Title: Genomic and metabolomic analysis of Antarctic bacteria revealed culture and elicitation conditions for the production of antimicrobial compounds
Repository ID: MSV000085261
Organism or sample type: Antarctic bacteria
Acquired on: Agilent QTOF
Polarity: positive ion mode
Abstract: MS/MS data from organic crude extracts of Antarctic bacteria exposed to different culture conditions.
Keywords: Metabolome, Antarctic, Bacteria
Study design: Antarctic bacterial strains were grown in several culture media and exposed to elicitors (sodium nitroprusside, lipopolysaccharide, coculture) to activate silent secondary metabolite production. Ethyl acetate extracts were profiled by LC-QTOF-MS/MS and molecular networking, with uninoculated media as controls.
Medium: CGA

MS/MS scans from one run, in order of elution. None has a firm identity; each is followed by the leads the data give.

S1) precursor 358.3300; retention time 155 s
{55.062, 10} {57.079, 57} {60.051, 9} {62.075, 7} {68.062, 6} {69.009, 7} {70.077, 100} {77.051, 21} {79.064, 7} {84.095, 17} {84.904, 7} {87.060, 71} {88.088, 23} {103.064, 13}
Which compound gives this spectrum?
Best ion formula, uncertain: C21H44NO3+. This scan alone may not settle the call. Much of the strong signal is not assigned to this ion.

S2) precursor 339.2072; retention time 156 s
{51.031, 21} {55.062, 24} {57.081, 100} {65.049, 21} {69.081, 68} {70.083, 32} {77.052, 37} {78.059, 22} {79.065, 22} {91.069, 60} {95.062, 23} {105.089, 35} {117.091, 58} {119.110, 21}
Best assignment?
Best ion formula, uncertain: C21H27N2O2+. This scan alone may not settle the call. Much of the strong signal is not assigned to this ion.

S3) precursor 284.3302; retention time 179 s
{57.069, 9}[C4H9+] {58.064, 58}[C3H8N+] {59.068, 9} {60.080, 100}[C3H10N+] {61.081, 13} {115.053, 13} {130.975, 14}
Identity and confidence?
[M]+ of C19H42N; probably cetrimonium, CCCCCCCCCCCCCCCC[N+](C)(C)C or a near isomer.
Candidates for C19H42N [M]+, with the chance of each: 0.87 cetrimonium, CCCCCCCCCCCCCCCC[N+](C)(C)C; 0.13 other

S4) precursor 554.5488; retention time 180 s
{55.053, 18}[C4H7+] {57.069, 100}[C4H9+] {58.065, 6} {58.072, 6} {68.048, 4} {69.069, 8}[C5H9+] {70.064, 47} {71.085, 27}[C5H11+] {73.025, 8} {83.086, 6}[C6H11+] {85.100, 9}[C6H13+] {88.075, 36} {95.084, 4} {102.090, 8}
What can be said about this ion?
Best ion formula, uncertain: C35H72NO3+.

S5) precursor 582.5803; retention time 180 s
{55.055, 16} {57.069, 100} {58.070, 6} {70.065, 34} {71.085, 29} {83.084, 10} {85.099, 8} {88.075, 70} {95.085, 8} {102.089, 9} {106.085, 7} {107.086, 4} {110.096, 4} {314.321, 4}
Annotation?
Ranked ion formulas (unconfirmed): C37H76NO3+, score 0.81. Top candidate: [M+H]+ of C37H75NO3. Assuming C37H76NO3+: main product ions: 107.086 C8H11+, 106.085 C4H12NO2+, 95.085 C7H11+, 88.075 C4H10NO+, 83.084 C6H11+, 71.085 C5H11+, 70.065 C4H8N+, 57.069 C4H9+, 55.055 C4H7+.

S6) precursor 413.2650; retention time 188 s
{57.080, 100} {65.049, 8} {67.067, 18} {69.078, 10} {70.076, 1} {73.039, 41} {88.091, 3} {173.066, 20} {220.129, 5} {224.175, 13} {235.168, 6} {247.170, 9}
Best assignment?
Best ion formula, uncertain: C24H38NaO4+. This scan alone may not settle the call. Much of the strong signal is not assigned to this ion.

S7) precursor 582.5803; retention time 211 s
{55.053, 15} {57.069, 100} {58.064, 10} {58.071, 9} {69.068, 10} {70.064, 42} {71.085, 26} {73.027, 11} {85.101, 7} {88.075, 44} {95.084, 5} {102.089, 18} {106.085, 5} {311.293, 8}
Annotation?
Ranked ion formulas (unconfirmed): C37H76NO3+, score 0.81. Top candidate: [M+H]+ of C37H75NO3. Assuming C37H76NO3+: main product ions: 311.293 C20H39O2+, 106.085 C4H12NO2+, 95.084 C7H11+, 88.075 C4H10NO+, 85.101 C6H13+, 73.027 C3H5O2+, 71.085 C5H11+, 70.064 C4H8N+, 69.068 C5H9+, 58.064 C3H8N+, 57.069 C4H9+, 55.053 C4H7+.
